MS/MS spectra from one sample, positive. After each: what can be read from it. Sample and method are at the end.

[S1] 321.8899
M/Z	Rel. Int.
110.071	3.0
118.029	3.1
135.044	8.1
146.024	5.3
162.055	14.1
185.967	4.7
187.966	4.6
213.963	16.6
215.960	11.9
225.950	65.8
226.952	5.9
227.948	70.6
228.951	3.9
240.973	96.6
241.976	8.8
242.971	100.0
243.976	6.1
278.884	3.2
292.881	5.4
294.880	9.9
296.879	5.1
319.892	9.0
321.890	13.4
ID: Reads as inorganic or metal-containing ion. It comes off at 6.0 min.

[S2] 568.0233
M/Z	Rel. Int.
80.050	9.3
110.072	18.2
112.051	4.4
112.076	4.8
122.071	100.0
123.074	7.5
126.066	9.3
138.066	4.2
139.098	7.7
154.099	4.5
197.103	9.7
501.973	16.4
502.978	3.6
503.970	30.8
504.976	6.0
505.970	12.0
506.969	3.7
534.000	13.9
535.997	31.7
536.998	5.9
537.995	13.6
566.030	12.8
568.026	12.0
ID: Mass differences fit CH4O to 535.997. By mass alone: 80.050 C5H6N+. It comes off at 5.7 min.

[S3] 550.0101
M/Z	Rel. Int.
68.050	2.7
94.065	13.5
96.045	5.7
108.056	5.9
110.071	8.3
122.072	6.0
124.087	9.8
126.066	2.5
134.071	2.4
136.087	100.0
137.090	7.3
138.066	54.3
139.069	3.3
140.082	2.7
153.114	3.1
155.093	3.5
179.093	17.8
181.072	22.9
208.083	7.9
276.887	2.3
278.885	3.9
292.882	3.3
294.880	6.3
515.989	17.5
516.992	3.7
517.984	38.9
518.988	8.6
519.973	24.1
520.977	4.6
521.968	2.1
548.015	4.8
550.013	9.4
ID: Mass differences fit CH4O to 517.984. By mass alone: 94.065 C6H8N+. It comes off at 5.8 min.

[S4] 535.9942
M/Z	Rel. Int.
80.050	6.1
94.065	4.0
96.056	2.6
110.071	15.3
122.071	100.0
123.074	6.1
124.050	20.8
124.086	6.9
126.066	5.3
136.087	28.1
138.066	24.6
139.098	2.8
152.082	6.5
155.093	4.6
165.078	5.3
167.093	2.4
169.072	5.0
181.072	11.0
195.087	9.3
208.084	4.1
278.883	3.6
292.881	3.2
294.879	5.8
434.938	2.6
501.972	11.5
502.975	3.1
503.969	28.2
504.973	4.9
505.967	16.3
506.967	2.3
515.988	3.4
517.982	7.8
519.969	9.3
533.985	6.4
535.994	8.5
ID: Mass differences fit CH4O to 503.969. By mass alone: 80.050 C5H6N+. It comes off at 5.5 min.

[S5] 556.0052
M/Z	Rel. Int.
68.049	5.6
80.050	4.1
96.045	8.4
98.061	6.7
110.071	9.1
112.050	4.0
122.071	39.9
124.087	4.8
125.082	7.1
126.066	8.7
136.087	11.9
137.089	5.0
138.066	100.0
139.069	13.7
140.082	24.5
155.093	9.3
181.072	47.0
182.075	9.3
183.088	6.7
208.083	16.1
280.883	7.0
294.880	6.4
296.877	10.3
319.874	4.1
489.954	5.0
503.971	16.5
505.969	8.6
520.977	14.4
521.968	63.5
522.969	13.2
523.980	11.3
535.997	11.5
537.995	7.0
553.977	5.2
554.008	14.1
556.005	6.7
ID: Mass differences fit HF to 535.997, CH4O to 523.980. By mass alone: 68.049 C4H6N+. It comes off at 5.7 min.

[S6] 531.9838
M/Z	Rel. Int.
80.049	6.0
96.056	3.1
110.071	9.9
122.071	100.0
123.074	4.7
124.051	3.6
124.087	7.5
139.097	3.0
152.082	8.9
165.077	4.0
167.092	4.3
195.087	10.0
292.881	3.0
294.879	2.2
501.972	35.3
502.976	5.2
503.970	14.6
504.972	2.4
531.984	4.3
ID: C17H20Br2N5O5+; most likely C17H19Br2N5O5 as [M+H]+. No structure assigned. It comes off at 5.6 min.
Structure candidates for C17H19Br2N5O5 [M+H]+, most likely first: COC1=C(Br)C(O)C2(C=C1Br)CC(C(=O)NCCc1c[nH]c(NC(C)=O)n1)=NO2 (in silico) (0.11) | not listed (0.89)
Annotated peaks: m/z 531.984 C17H20Br2N5O5+ (precursor) | m/z 501.972 C16H18Br2N5O4+ (loss of CH2O) | m/z 195.087 C8H11N4O2+ | m/z 152.082 C7H10N3O+ | m/z 124.087 C6H10N3+ | m/z 122.071 C6H8N3+ | m/z 110.071 C5H8N3+ | m/z 80.049 C5H6N+

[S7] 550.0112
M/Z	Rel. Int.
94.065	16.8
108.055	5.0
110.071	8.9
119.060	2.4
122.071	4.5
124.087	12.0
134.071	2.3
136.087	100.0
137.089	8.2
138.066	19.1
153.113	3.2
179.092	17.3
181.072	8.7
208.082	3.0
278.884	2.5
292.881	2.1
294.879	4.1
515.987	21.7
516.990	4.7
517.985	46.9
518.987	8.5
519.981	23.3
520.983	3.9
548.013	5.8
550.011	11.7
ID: Mass differences fit CH4O to 517.985. By mass alone: 94.065 C6H8N+. It comes off at 5.9 min.

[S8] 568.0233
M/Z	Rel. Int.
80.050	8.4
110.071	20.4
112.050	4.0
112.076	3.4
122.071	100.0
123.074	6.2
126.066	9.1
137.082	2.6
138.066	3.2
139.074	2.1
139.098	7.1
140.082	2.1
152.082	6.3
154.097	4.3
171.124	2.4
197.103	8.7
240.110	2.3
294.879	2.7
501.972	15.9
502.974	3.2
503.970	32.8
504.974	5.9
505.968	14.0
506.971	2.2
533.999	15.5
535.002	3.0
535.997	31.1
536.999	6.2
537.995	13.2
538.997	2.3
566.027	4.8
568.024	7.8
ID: Mass differences fit CH4O to 535.997. By mass alone: 80.050 C5H6N+. It comes off at 5.8 min.

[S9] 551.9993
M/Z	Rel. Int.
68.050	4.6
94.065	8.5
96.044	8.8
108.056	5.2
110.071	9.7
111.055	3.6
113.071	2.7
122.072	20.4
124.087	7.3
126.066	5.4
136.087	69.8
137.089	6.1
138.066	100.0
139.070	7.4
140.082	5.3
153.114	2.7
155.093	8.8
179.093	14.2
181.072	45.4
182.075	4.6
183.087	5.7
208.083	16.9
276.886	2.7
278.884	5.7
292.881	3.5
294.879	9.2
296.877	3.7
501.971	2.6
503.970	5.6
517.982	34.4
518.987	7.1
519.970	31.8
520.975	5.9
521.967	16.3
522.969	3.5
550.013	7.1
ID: Tentative composition C17H22Br2N5O6+. What was isolated is the M+2 isotope of that ion. It comes off at 5.7 min.

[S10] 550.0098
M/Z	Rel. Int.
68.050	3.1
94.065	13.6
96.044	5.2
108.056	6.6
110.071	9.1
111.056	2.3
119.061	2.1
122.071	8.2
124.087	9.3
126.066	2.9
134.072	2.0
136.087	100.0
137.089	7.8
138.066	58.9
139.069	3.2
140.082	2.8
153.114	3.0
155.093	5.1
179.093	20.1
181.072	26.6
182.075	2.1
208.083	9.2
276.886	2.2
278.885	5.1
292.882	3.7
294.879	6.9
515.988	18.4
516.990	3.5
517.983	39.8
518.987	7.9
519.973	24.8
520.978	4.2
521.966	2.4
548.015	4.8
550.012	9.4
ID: Mass differences fit CH4O to 517.983. By mass alone: 94.065 C6H8N+. It comes off at 5.8 min.

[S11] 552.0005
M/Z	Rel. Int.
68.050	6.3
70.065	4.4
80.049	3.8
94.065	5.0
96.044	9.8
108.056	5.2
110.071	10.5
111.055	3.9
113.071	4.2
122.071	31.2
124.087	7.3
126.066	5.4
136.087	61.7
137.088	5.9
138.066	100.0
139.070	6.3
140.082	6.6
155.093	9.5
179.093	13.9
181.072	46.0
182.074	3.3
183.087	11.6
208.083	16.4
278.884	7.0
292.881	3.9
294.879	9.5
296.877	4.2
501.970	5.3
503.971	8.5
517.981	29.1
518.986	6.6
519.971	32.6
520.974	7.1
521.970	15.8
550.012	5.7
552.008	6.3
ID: Tentative composition C17H22Br2N5O6+. What was isolated is the M+2 isotope of that ion. It comes off at 5.6 min.

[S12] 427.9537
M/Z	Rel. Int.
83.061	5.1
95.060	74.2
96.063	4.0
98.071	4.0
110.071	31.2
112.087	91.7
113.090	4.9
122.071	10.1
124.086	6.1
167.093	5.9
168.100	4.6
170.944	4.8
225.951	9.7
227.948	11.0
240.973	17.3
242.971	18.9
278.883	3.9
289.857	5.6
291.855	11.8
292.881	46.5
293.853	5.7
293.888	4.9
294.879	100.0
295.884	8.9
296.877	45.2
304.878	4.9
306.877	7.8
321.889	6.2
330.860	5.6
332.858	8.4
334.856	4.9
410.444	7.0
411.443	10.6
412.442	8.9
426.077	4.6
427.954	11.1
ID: By mass alone: 95.060 C5H7N2+, 83.061 C4H7N2+. It comes off at 5.9 min.

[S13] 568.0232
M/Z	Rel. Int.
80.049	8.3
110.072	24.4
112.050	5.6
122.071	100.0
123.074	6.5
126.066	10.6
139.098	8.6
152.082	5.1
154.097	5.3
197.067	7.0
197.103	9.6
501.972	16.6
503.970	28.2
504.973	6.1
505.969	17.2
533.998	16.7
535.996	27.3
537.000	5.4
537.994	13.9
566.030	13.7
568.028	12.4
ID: Mass differences fit CH4O to 535.996. By mass alone: 80.049 C5H6N+. It comes off at 5.7 min.

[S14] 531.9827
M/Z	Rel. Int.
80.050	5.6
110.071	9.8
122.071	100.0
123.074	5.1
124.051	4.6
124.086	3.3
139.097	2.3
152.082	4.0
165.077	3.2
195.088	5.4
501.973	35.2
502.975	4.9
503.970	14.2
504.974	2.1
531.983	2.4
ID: C17H20Br2N5O5+; most likely C17H19Br2N5O5 as [M+H]+. No structure assigned. It comes off at 5.6 min.
Structure candidates for C17H19Br2N5O5 [M+H]+, most likely first: COC1=C(Br)C(O)C2(C=C1Br)CC(C(=O)NCCc1c[nH]c(NC(C)=O)n1)=NO2 (in silico) (0.11) | not listed (0.89)
Annotated peaks: m/z 531.983 C17H20Br2N5O5+ (precursor) | m/z 501.973 C16H18Br2N5O4+ (loss of CH2O) | m/z 195.088 C8H11N4O2+ | m/z 124.051 C5H6N3O+ | m/z 122.071 C6H8N3+ | m/z 110.071 C5H8N3+ | m/z 80.050 C5H6N+

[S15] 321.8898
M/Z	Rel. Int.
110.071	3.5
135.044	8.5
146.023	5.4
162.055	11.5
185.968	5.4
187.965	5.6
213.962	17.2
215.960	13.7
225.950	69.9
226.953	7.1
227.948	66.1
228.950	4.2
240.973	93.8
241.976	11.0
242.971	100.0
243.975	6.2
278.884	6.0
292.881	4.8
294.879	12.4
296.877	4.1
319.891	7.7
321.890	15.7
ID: Reads as inorganic or metal-containing ion. It comes off at 6.0 min.

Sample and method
Species: Pseudoceratina (sponge)
Preparation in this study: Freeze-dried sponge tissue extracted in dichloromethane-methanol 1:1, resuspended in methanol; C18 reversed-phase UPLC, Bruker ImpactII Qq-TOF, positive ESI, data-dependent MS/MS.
Material: frozen sponge tissue
Setting: Solomon Islands
Method: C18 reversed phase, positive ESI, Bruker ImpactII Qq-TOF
Extract: dichloromethane-methanol (1:1)
Data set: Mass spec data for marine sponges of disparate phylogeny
Tags: Marine sponge, Natural products
